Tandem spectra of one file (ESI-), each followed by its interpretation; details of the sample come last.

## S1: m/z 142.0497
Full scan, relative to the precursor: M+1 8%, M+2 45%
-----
59.0508   2 (C3H7O-)
71.0121   4 (C3H3O2-)
85.0276   3 (C4H5O2-)
97.0278   2 (C5H5O2-)
97.9294   10
98.0229   5 (C4H4NO2-)
98.0591   3 (C5H8NO-)
99.9238   12
100.0385   10 (C4H6NO2-)
142.0497   100 (C6H8NO3- precursor)
-----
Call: C6H8NO3-; most likely C6H9NO3 as [M-H]-. No structure assigned. Estimated probability 0.81. It comes off at 5.1 min. Collision energy 30.

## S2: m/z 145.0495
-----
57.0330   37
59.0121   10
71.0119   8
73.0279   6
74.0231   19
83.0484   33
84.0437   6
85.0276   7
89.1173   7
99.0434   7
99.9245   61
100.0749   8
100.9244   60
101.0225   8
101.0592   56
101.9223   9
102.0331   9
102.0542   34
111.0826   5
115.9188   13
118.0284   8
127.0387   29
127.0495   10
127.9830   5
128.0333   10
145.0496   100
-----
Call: Best ion formula, uncertain: C6H9O4-. This scan alone may not settle the call. The spectrum may be mixed. It comes off at 5.1 min. Collision energy 30.

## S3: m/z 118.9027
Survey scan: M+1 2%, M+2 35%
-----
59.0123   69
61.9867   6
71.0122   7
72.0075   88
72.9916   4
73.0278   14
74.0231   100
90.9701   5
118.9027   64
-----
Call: No confident match or formula. It comes off at 5.1 min. Collision energy 30.

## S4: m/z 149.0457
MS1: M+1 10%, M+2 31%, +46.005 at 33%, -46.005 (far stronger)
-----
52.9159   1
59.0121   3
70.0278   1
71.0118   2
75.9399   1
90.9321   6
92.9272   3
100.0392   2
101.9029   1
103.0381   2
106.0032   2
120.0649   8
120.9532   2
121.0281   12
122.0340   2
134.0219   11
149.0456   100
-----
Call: Best ion formula, uncertain: C5H9O5-. This ion alone may not settle the call. It comes off at 5.1 min. Collision energy 30.

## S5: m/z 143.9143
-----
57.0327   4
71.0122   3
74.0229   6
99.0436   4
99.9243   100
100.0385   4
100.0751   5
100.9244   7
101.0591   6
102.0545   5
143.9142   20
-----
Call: Losses from the precursor: CO2 to 99.9243. The spectrum may be mixed. It comes off at 5.1 min. Collision energy 30.

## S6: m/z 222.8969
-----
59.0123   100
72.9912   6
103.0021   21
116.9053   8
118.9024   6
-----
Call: Unknown. The spectrum may be mixed. It comes off at 5.1 min. Collision energy 30.

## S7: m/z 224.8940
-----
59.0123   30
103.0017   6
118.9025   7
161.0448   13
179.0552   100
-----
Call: Unknown. The spectrum may be mixed. It comes off at 5.1 min. Collision energy 30.

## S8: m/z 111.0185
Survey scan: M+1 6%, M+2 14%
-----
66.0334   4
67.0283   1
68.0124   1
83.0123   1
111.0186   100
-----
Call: C4H3N2O2-; most likely C4H4N2O2 as [M-H]-. No structure assigned. It comes off at 5.2 min. Collision energy 30.

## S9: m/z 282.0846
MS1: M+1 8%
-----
133.0148   4
150.0410   100 (C5H4N5O-)
151.0445   4
282.0849   15 (C10H12N5O5- precursor)
-----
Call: [M-H]- of C10H13N5O5; probably Guanosine, Nc1nc2c(ncn2C2OC(CO)C(O)C2O)c(=O)[nH]1 or a near isomer. Likely class: Purine nucleosides. Estimated probability 0.82. It comes off at 5.2 min. Collision energy 30.
Ranked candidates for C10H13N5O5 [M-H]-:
Guanosine, Nc1nc2c(ncn2C2OC(CO)C(O)C2O)c(=O)[nH]1 (33%)
Crotonoside, Nc1nc(O)nc2c1ncn2C1OC(CO)C(O)C1O (6%)
something else (61%)

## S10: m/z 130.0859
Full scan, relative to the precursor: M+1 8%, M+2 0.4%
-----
57.0329   1 (C3H5O-)
58.0280   1
59.0121   2 (C2H3O2-)
61.9866   1
69.0330   1 (C4H5O-)
71.0121   3 (C3H3O2-)
73.0280   6 (C3H5O2-)
74.9919   1
75.0070   2
85.0280   5 (C4H5O2-)
85.0643   3 (C5H9O-)
86.0596   3 (C4H8NO-)
87.0436   5 (C4H7O2-)
88.0389   17 (C3H6NO2-)
101.0229   3
102.9873   4
112.0389   2
113.0228   3
130.0860   100 (C6H12NO2- precursor)
-----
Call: Best ion formula, uncertain: C6H12NO2-. Estimated probability 0.89. It comes off at 5.2 min. Collision energy 30.

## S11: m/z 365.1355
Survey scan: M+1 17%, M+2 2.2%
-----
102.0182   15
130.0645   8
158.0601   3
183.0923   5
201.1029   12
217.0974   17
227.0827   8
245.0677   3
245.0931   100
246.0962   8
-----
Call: C17H21N2O7-; most likely C17H22N2O7 as [M-H]-. No structure assigned. It comes off at 5.2 min. Collision energy 30.

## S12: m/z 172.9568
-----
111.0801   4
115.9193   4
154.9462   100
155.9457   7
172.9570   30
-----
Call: Likely inorganic or metal-containing ion. Estimated probability 0.80. It comes off at 5.2 min. Collision energy 30.

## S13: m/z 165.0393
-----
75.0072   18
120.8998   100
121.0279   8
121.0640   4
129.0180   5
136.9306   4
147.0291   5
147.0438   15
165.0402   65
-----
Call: Best ion formula, uncertain: C5H9O6-. Some main peaks are unassigned, so the spectrum may be mixed. The spectrum may be mixed. It comes off at 5.2 min. Collision energy 30.

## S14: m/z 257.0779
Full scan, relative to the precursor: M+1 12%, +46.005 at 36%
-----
124.0390   7 (C6H6NO2-)
125.0342   100 (C5H5N2O2-)
167.0457   4
-----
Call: Tentatively 5-Methyluridine, Cc1cn(C2OC(CO)C(O)C2O)c(=O)[nH]c1=O (C10H14N2O6, [M-H]-). Likely class: Pyrimidine nucleosides. This scan alone may not settle the call. Estimated probability 0.51. It comes off at 5.2 min. Collision energy 30.
Ranked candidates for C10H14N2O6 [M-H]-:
5-Methyluridine, Cc1cn(C2OC(CO)C(O)C2O)c(=O)[nH]c1=O (51%)
Cc1cn(C2OCC(O)(CO)C2O)c(=O)[nH]c1=O (4%)
Cc1cn(C2(O)COC(CO)C2O)c(=O)[nH]c1=O (3%)
5-methyl-1-(3,4,5-trihydroxyoxan-2-yl)pyrimidine-2,4-dione, Cc1cn(C2OCC(O)C(O)C2O)c(=O)[nH]c1=O (3%)
Cc1c(C2OC(CO)C(O)C2O)[nH]c(=O)[nH]c1=O (3%)
something else (36%)

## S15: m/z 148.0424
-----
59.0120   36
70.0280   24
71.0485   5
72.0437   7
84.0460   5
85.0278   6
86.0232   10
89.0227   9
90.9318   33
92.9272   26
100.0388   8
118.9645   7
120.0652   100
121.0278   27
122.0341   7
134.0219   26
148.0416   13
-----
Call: Fragments with one fitting formula: 86.0232 C3H4NO2-, 72.0437 C3H6NO-, 70.0280 C3H4NO-, 59.0120 C2H3O2-. It comes off at 5.2 min. Collision energy 30.

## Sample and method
Organism or sample type: Mus musculus
MS platform: Thermo Q Exactive Orbitrap
Study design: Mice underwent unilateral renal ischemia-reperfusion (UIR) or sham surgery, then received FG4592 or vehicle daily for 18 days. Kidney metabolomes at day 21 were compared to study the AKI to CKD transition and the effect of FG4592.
Strain: C57BL/6
Treatment: unilateral ischemia-reperfusion (UIR)
Time: day 21 after surgery
Material: kidney
Method: negative mode
Study: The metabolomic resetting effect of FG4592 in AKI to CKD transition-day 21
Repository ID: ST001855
